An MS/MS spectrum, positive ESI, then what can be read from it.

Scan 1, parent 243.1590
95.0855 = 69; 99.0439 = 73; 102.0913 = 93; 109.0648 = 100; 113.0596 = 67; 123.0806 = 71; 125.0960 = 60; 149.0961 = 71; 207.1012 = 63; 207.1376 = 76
Ion C13H23O4+, likely [M+H]+ of C13H22O4; structure open. Retention 89 s.
Fragment ions: 207.1376 C13H19O2+ | 149.0961 C10H13O+ | 125.0960 C8H13O+ | 123.0806 C8H11O+ | 113.0596 C6H9O2+ | 109.0648 C7H9O+ | 99.0439 C5H7O2+ | 95.0855 C7H11+

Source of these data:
Source given for the study: built environment
Instrument: Q Exactive
Run details: extract: 50% ethanol; material: metal surface swab; surface location: building_door_handle; setting: office building; method: C18 positive ESI Q Exactive Plus
Project: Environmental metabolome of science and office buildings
